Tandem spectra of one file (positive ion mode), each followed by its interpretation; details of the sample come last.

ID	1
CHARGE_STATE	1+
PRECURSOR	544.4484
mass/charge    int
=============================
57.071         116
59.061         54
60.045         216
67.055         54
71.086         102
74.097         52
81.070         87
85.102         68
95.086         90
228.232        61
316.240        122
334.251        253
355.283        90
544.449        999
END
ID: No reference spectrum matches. No formula scored well. By mass alone: 95.086 C7H11+, 85.102 C6H13+, 81.070 C6H9+, 74.097 C4H12N+, 71.086 C5H11+, 67.055 C5H7+, 60.045 C2H6NO+, 59.061 C2H7N2+, 57.071 C4H9+. Retention time: 6.8 min.

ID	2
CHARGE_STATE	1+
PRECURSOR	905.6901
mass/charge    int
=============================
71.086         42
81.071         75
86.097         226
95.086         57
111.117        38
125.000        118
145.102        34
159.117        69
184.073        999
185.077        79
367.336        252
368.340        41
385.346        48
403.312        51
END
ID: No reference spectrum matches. No formula scored well. By mass alone: 95.086 C7H11+, 86.097 C5H12N+, 81.071 C6H9+. Retention time: 6.8 min.

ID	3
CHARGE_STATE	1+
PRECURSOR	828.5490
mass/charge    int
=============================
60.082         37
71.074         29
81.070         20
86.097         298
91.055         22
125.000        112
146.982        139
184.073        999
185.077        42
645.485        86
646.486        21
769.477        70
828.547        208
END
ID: Tentative composition C46H80NNaO8P+. (p = 0.85). Retention time: 6.8 min.
Annotated peaks: 86.097 = C5H12N+; 146.982 = C2H5NaO4P+; 769.477 = C43H71NaO8P+ (loss of C3H9N); 828.547 = C46H80NNaO8P+ precursor

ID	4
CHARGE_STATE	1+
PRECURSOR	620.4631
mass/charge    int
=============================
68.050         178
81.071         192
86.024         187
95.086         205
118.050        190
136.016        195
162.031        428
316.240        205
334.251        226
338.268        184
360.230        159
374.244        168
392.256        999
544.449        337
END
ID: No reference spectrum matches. Formula candidates: C33H67NO7P+ (100% of fragment height). If right, neutral C33H66NO7P, [M+H]+. Assuming C33H67NO7P+: main product ions: 544.449 C31H63NO4P+, 392.256 C19H39NO5P+, 374.244 C19H37NO4P+, 360.230 C18H35NO4P+, 338.268 C20H36NO3+, 334.251 C17H37NO3P+, 162.031 C5H9NO3P+, 136.016 C3H7NO3P+, 118.050 C4H8NO3+, 95.086 C7H11+, 86.024 C3H4NO2+, 81.071 C6H9+, 68.050 C4H6N+. Retention time: 6.8 min.

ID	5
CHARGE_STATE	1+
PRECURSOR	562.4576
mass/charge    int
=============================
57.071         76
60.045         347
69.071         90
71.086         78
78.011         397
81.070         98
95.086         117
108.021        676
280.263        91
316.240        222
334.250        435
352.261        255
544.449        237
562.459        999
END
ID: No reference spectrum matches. Formula candidates: C33H60N3O4+ (94% of fragment height); C31H65NO5P+ (94% of fragment height). If right, neutral C33H59N3O4, [M+H]+. Assuming C33H60N3O4+: main product ions: 544.449 C33H58N3O3+, 352.261 C19H34N3O3+, 334.250 C19H32N3O2+, 316.240 C19H30N3O+, 280.263 C18H34NO+, 95.086 C7H11+, 81.070 C6H9+, 71.086 C5H11+, 69.071 C5H9+, 60.045 C2H6NO+, 57.071 C4H9+. Neutral losses: H2O to 544.449. Retention time: 6.8 min.

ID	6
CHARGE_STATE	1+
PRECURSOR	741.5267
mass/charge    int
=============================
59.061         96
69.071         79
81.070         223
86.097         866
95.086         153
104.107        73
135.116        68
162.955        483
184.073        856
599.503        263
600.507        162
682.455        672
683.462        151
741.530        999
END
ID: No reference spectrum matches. No formula scored well. Neutral losses: C3H9N to 682.455. By mass alone: 104.107 C5H14NO+, 95.086 C7H11+, 86.097 C5H12N+, 81.070 C6H9+, 69.071 C5H9+, 59.061 C2H7N2+. Retention time: 6.9 min.

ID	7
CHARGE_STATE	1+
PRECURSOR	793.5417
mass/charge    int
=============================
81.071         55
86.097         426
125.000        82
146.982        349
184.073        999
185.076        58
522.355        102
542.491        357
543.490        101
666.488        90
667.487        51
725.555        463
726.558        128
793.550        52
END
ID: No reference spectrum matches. No formula scored well. By mass alone: 86.097 C5H12N+, 81.071 C6H9+. Retention time: 6.9 min.

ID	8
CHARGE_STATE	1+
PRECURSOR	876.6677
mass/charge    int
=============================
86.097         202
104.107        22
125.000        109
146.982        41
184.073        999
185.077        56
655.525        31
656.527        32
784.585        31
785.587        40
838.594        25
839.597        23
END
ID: Probably PC 40:1;O2, C48H94NO10P, as [M+H]+. (p = 0.72). Retention time: 6.9 min.
Annotated peaks: 86.097 = C5H12N+; 125.000 = C2H6O4P+

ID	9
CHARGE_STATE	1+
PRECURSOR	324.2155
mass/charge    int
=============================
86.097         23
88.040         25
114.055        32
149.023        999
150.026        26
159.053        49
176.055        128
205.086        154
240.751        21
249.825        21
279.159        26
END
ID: Tentatively 2-O-(3-methylbutyl) 1-O-pentyl benzene-1,2-dicarboxylate, CCCCCOC(=O)c1ccccc1C(=O)OCCC(C)C or a related isomer (C18H26O4, [M+NH4]+). (p = 0.50). Retention time: 6.9 min.
Annotated peaks: 149.023 = C8H5O3+

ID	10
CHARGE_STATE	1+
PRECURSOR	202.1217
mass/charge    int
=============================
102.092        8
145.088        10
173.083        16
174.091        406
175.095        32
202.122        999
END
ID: Tentatively 6-ethoxy-2,4-dimethylquinoline, CCOc1ccc2nc(C)cc(C)c2c1 (C13H15NO, [M+H]+). (p = 0.66). Retention time: 6.9 min.
Annotated peaks: 174.091 = C11H12NO+ (loss of C2H4); 202.122 = C13H16NO+ precursor
Ranked candidates for C13H15NO [M+H]+: 66% 6-ethoxy-2,4-dimethylquinoline, CCOc1ccc2nc(C)cc(C)c2c1; 34% other

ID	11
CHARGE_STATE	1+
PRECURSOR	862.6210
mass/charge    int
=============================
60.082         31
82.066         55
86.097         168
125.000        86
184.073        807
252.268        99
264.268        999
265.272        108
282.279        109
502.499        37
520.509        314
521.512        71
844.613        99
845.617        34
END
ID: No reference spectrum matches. No formula scored well. By mass alone: 86.097 C5H12N+, 82.066 C5H8N+. Retention time: 6.9 min.

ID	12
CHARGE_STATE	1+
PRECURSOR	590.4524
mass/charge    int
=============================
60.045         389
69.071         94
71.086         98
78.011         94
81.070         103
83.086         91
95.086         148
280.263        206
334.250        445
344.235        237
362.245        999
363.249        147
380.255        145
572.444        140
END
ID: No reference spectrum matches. Formula candidates: C34H60N3O5+ (95% of fragment height). If right, neutral C34H59N3O5, [M+H]+. Assuming C34H60N3O5+: assigned ions: 572.444 C34H58N3O4+, 380.255 C20H34N3O4+, 362.245 C20H32N3O3+, 344.235 C20H30N3O2+, 334.250 C19H32N3O2+, 280.263 C18H34NO+, 95.086 C7H11+, 83.086 C6H11+, 81.070 C6H9+, 71.086 C5H11+, 69.071 C5H9+, 60.045 C2H6NO+. Neutral losses: H2O to 572.444. Retention time: 6.9 min.

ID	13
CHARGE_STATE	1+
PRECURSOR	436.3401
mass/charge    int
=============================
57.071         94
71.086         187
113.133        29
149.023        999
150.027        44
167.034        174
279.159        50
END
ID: C26H46NO4+; most likely C26H42O4 as [M+NH4]+. No structure assigned. (p = 0.93). Retention time: 6.9 min.
Annotated peaks: 57.071 = C4H9+; 71.086 = C5H11+; 149.023 = C8H5O3+; 167.034 = C8H7O4+; 279.159 = C16H23O4+
Ranked candidates for C26H42O4 [M+NH4]+: 11% Dinonyl phthalate, CCCCCCCCCOC(=O)c1ccccc1C(=O)OCCCCCCCCC; 5% Octyl decyl phthalate, CCCCCCCCCCOC(=O)c1ccccc1C(=O)OCCCCCCCC; 4% 1-O-heptyl 2-O-undecyl benzene-1,2-dicarboxylate, CCCCCCCCCCCOC(=O)c1ccccc1C(=O)OCCCCCCC; 3% bis(2-ethylheptyl) benzene-1,2-dicarboxylate, CCCCCC(CC)COC(=O)c1ccccc1C(=O)OCC(CC)CCCCC; 77% other

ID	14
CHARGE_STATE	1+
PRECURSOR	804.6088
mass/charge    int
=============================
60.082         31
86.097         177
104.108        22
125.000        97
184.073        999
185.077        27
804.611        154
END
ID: C44H87NO9P+; most likely C44H86NO9P as [M+H]+. No structure assigned. Class: Glycerophospholipids. (p = 0.74). Retention time: 7.0 min.
Annotated peaks: 86.097 = C5H12N+; 125.000 = C2H6O4P+; 804.611 = C44H87NO9P+ precursor

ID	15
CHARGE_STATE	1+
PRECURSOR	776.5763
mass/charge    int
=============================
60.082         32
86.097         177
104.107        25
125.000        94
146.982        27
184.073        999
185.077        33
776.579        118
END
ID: C42H83NO9P+; most likely C42H82NO9P as [M+H]+. No structure assigned. (p = 0.85). Retention time: 7.0 min.
Annotated peaks: 86.097 = C5H12N+; 125.000 = C2H6O4P+; 776.579 = C42H83NO9P+ precursor

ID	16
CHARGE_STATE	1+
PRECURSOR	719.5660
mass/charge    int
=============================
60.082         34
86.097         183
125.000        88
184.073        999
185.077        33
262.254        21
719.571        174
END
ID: C39H80N2O7P+; most likely C39H79N2O7P as [M+H]+. No structure assigned. (p = 0.87). Retention time: 7.0 min.
Annotated peaks: 86.097 = C5H12N+; 125.000 = C2H6O4P+; 719.571 = C39H80N2O7P+ precursor

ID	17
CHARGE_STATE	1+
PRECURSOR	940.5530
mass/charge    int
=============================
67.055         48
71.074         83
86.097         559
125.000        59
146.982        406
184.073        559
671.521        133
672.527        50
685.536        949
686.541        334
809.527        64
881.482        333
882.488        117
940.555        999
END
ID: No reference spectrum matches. No formula scored well. Neutral losses: C3H9N to 881.482. By mass alone: 86.097 C5H12N+, 67.055 C5H7+. Retention time: 7.0 min.

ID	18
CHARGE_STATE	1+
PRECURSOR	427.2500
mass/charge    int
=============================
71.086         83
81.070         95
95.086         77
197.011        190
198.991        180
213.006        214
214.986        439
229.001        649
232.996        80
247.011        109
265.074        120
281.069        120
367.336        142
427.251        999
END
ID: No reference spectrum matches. No formula scored well. By mass alone: 95.086 C7H11+, 81.070 C6H9+, 71.086 C5H11+. Retention time: 7.0 min.

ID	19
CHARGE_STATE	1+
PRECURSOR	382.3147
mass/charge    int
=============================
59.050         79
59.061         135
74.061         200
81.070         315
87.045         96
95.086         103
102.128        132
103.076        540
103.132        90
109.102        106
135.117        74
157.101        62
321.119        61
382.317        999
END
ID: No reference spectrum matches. No formula scored well. By mass alone: 135.117 C10H15+, 109.102 C8H13+, 102.128 C6H16N+, 95.086 C7H11+, 87.045 C4H7O2+, 81.070 C6H9+, 74.061 C3H8NO+, 59.061 C2H7N2+, 59.050 C3H7O+. Retention time: 7.0 min.

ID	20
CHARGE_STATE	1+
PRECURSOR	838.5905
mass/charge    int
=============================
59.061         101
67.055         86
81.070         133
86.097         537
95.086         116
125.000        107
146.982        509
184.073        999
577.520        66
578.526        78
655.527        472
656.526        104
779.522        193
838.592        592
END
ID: Tentative composition C45H86NNaO9P+. (p = 0.52). Retention time: 7.1 min.
Annotated peaks: 67.055 = C5H7+; 81.070 = C6H9+; 86.097 = C5H12N+; 95.086 = C7H11+; 146.982 = C2H5NaO4P+; 779.522 = C42H77NaO9P+ (loss of C3H9N); 838.592 = C45H86NNaO9P+ precursor

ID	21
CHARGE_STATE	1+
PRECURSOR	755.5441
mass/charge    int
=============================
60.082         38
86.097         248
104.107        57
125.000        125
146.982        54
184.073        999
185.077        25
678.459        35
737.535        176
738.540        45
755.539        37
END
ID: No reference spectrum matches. No formula scored well. Neutral losses: H2O to 737.535. By mass alone: 104.107 C5H14NO+, 86.097 C5H12N+. Retention time: 7.1 min.

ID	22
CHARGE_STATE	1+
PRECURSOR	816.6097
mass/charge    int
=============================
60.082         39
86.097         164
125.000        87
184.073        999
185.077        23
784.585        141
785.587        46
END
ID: Tentative composition C45H87NO9P+. Retention time: 7.1 min.
Annotated peaks: 86.097 = C5H12N+; 125.000 = C2H6O4P+; 784.585 = C44H83NO8P+ (loss of CH4O)

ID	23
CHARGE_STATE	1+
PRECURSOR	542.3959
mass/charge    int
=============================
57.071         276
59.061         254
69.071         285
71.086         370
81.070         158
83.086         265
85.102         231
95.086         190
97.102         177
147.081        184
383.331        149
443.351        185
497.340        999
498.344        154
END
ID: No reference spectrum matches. No formula scored well. Neutral losses: C2H7N to 497.340. By mass alone: 97.102 C7H13+, 95.086 C7H11+, 85.102 C6H13+, 83.086 C6H11+, 81.070 C6H9+, 71.086 C5H11+, 69.071 C5H9+, 59.061 C2H7N2+, 57.071 C4H9+. Retention time: 7.1 min.

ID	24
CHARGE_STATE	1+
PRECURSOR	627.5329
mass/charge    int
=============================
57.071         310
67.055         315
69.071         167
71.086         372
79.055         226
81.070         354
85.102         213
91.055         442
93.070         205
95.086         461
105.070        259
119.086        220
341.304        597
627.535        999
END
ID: Tentative composition C41H71O4+. (p = 0.51). Retention time: 7.1 min.
Annotated peaks: 57.071 = C4H9+; 67.055 = C5H7+; 69.071 = C5H9+; 71.086 = C5H11+; 79.055 = C6H7+; 81.070 = C6H9+; 85.102 = C6H13+; 91.055 = C7H7+; 93.070 = C7H9+; 95.086 = C7H11+; 105.070 = C8H9+; 119.086 = C9H11+; 341.304 = C21H41O3+; 627.535 = C41H71O4+ precursor

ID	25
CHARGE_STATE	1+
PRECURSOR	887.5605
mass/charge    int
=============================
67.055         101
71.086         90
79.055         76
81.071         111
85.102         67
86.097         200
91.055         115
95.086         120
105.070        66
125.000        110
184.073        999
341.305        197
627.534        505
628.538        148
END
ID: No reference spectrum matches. No formula scored well. By mass alone: 105.070 C8H9+, 95.086 C7H11+, 91.055 C7H7+, 86.097 C5H12N+, 85.102 C6H13+, 81.071 C6H9+, 79.055 C6H7+, 71.086 C5H11+, 67.055 C5H7+. Retention time: 7.2 min.

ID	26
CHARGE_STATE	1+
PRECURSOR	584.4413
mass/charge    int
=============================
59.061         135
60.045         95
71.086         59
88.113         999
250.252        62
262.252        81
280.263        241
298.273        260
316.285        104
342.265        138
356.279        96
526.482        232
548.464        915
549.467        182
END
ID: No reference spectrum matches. No formula scored well. By mass alone: 88.113 C5H14N+, 71.086 C5H11+, 60.045 C2H6NO+, 59.061 C2H7N2+. Retention time: 7.2 min.

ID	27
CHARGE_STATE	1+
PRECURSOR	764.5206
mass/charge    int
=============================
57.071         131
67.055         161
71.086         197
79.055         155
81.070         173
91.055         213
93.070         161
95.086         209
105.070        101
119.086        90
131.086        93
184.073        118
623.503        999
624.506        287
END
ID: The ion is C43H75NO8P+. (p = 1.00). Retention time: 7.2 min.
Annotated peaks: 57.071 = C4H9+; 67.055 = C5H7+; 71.086 = C5H11+; 79.055 = C6H7+; 81.070 = C6H9+; 91.055 = C7H7+; 93.070 = C7H9+; 95.086 = C7H11+; 105.070 = C8H9+; 119.086 = C9H11+; 131.086 = C10H11+

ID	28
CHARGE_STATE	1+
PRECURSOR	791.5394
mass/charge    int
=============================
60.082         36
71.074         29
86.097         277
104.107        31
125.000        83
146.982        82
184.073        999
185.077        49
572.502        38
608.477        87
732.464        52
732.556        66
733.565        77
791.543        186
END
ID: Probably PE 40:7, C45H76NO8P, as [M+H]+. The selected precursor is its M+1 isotope peak. (p = 0.71). Retention time: 7.2 min.

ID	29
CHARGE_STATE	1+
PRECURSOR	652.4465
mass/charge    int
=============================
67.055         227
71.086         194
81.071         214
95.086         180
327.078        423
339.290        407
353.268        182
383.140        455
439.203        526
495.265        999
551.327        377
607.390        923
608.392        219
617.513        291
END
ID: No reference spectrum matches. No formula scored well. Neutral losses: C2H7N to 607.390. By mass alone: 95.086 C7H11+, 81.071 C6H9+, 71.086 C5H11+, 67.055 C5H7+. Retention time: 7.2 min.

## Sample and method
Species: Homo sapiens
Preparation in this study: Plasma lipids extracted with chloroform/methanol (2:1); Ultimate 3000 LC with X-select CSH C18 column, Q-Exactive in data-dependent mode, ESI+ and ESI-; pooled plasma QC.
Extract: chloroform/methanol (2:1)
Material: plasma
Study: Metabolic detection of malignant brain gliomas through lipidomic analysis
Keywords: Malignant brain gliomas, Lipidomics
Repository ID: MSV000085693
